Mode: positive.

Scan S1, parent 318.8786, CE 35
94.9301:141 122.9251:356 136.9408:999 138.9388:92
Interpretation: Reads as inorganic or metal-containing ion. Confidence 0.80. Retention time: 417 s.

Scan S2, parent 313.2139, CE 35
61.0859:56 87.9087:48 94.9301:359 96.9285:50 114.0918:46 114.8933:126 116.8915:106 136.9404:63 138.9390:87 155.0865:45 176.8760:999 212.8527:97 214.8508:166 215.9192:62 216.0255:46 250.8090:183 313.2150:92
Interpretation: Tentative composition C16H34KO3+. This ion alone may not settle the call. Some main peaks are unassigned, so the spectrum may be mixed. Retention time: 418 s.

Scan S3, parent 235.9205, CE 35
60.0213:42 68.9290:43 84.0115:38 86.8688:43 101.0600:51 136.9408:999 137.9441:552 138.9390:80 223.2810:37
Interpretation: Reads as inorganic or metal-containing ion. Confidence 0.80. Retention time: 418 s.

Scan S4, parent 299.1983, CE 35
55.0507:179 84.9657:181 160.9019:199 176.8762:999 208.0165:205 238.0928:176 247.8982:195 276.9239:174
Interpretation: Tentative composition C15H32KO3+. This ion alone may not settle the call. Some main peaks are unassigned, so the spectrum may be mixed. Retention time: 418 s.

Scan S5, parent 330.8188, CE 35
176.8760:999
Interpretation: Reads as inorganic or metal-containing ion. Confidence 0.65. Retention time: 418 s.

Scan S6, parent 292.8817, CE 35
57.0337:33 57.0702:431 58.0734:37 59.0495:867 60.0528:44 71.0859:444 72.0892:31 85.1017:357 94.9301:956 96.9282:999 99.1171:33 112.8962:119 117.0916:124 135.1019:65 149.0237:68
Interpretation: No formula scored well. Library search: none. Retention time: 418 s.

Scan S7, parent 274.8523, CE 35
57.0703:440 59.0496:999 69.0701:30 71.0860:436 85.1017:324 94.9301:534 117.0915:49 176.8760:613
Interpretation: Neutral losses: H3PO4 to 176.8760. No formula scored well. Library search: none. The spectrum may be mixed. Retention time: 418 s.

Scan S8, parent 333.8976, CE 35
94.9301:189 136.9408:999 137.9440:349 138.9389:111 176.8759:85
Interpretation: Reads as inorganic or metal-containing ion. Confidence 0.80. Retention time: 419 s.

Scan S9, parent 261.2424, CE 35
57.0703:358[C4H9+] 59.0495:999[C3H7O+] 63.9456:31 68.0572:32 71.0859:269[C5H11+] 78.9558:42 85.1017:203[C6H13+] 94.9301:411 96.9283:174 102.0281:30 103.0759:353[C5H11O2+] 160.9020:508 162.9002:72 176.8760:187 178.8740:101 216.8306:37 249.7856:32 253.2227:32
Interpretation: Tentatively 1-[2-(2-methoxyethoxy)ethoxy]decane, CCCCCCCCCCOCCOCCOC or a related isomer (C15H32O3, [M+H]+). Class: Organooxygen compounds. This scan alone may not settle the call. Confidence 0.57. Retention time: 419 s.
Chance of each structure for C15H32O3 [M+H]+: 1-[2-(2-methoxyethoxy)ethoxy]decane, CCCCCCCCCCOCCOCCOC: 0.57; none of these: 0.43

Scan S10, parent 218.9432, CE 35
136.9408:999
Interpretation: Probably not a sample metabolite as such: salt cluster ion, C2H6O6PNaK+. Confidence 0.97. Retention time: 419 s.

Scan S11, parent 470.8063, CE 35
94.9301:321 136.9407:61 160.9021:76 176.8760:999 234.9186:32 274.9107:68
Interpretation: Reads as inorganic or metal-containing ion. This scan alone may not settle the call. Confidence 0.78. Retention time: 419 s.

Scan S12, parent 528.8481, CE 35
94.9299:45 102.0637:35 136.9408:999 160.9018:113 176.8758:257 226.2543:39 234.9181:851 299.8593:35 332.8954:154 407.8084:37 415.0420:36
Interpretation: Reads as inorganic or metal-containing ion. Confidence 0.80. Retention time: 420 s.

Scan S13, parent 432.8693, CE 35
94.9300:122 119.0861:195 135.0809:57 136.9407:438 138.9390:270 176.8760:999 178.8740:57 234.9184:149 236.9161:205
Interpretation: Reads as inorganic or metal-containing ion. Confidence 0.80. Retention time: 420 s.

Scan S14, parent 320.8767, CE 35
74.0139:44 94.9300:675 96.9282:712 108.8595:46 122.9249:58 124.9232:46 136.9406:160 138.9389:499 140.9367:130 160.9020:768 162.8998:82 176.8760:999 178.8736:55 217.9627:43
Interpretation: Reads as inorganic or metal-containing ion. Confidence 0.80. Retention time: 420 s.

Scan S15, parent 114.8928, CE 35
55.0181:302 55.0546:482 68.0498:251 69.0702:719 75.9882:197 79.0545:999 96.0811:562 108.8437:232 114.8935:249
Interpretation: No formula scored well. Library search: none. Retention time: 420 s.

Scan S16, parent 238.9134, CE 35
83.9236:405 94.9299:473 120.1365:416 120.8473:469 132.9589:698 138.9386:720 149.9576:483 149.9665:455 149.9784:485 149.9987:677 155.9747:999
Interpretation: Reads as inorganic or metal-containing ion. Confidence 0.65. Retention time: 420 s.

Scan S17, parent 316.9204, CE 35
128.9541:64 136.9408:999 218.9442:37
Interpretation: Reads as inorganic or metal-containing ion. Confidence 0.80. Retention time: 421 s.

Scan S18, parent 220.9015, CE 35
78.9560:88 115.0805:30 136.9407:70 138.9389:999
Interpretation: Probably not a sample metabolite as such: salt cluster ion, CH4O6PK2+. This scan alone may not settle the call. Confidence 0.93. The spectrum may be mixed. Retention time: 421 s.

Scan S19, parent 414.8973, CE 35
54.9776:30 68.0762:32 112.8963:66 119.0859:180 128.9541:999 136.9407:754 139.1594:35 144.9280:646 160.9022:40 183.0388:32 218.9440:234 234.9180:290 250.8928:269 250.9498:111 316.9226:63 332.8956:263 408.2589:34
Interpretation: Reads as inorganic or metal-containing ion. Confidence 0.80. Retention time: 421 s.

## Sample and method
Species: Vibrio cholerae
MS platform: Thermo Fusion Orbitrap
Material: bacterial cells
Strain: N16961 background
Method: hilic pos
Sample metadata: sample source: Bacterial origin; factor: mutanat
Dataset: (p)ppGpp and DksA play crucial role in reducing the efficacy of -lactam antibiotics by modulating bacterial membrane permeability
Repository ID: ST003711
